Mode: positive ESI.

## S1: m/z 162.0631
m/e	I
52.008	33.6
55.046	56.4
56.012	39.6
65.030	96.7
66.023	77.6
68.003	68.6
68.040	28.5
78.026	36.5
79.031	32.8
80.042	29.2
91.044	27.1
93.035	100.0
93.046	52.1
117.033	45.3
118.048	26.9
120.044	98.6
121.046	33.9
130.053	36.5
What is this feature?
Small ions: 118.048 C4H8NO3+, 56.012 C2H2NO+. No confident formula. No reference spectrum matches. Observed at 53 s.

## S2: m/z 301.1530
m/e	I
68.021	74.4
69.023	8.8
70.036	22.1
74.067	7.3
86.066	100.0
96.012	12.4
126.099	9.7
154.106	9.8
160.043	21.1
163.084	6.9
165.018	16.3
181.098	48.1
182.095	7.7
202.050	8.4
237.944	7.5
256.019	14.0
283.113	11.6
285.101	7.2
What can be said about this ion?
Best ion formula, uncertain: C17H21N2O3+. A better scan would help confirm this. Some main peaks are unassigned, so the spectrum may be mixed. Observed at 83 s.

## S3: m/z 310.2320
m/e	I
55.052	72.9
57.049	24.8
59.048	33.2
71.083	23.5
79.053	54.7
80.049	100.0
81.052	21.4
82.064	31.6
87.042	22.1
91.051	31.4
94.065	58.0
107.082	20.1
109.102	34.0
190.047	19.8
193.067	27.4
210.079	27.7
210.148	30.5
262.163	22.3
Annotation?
Small ions: 109.102 C8H13+, 59.048 C3H7O+. No confident formula. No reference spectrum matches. Observed at 94 s.

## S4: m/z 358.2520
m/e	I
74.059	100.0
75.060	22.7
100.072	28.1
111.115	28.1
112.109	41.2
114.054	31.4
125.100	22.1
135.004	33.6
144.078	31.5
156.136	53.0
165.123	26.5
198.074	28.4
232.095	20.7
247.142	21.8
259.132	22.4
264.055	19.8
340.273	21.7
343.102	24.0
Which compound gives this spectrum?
Small ions: 111.115 C8H15+, 74.059 C3H8NO+. No confident formula. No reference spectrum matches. Observed at 97 s.

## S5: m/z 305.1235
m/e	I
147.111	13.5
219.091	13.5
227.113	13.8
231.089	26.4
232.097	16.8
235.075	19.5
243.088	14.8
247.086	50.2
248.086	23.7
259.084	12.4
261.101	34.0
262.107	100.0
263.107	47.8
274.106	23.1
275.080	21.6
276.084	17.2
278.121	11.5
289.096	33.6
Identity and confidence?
Mass differences fit C2H6O to 259.084. No confident formula. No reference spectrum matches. Observed at 99 s.

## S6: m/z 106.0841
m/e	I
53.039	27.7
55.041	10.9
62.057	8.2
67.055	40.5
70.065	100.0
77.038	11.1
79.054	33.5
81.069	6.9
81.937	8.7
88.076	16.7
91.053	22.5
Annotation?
No confident formula. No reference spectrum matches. Observed at 101 s.

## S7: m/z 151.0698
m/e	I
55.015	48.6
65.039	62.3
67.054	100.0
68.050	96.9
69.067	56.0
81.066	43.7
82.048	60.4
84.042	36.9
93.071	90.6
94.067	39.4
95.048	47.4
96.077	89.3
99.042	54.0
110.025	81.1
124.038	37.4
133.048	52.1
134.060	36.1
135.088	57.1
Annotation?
No confident formula. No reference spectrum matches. Observed at 111 s.

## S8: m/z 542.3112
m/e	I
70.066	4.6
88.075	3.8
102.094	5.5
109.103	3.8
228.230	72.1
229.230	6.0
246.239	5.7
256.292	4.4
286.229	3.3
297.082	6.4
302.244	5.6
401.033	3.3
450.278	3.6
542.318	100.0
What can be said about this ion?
Small ions: 88.075 C4H10NO+, 70.066 C4H8N+. No confident formula. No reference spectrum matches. Observed at 175 s.

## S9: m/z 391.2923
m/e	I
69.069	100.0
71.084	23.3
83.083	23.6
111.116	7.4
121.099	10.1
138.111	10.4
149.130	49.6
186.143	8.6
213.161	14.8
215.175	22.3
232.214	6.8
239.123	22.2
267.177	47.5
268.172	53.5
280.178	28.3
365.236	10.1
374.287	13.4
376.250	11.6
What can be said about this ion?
Best ion formula, uncertain: C26H40NaO+. This ion alone may not settle the call. Observed at 192 s.
Fragment ions: 69.069 C5H9+ | 111.116 C8H15+

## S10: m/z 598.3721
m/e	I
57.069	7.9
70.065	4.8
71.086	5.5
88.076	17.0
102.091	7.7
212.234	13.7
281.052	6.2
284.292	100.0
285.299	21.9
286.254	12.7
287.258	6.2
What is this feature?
Small ions: 88.076 C4H10NO+, 71.086 C5H11+, 57.069 C4H9+. No confident formula. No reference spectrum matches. Observed at 220 s.

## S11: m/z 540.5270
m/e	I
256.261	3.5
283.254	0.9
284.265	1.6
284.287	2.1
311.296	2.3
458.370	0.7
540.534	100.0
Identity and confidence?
Best ion formula, uncertain: C34H70NO3+. A better scan would help confirm this. Observed at 236 s.
Fragment ions: 256.261 C16H34NO+ | 311.296 C20H39O2+ | 540.534 C34H70NO3+ (precursor)

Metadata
Organism: Antarctic bacteria
Acquired on: Agilent QTOF
Dataset: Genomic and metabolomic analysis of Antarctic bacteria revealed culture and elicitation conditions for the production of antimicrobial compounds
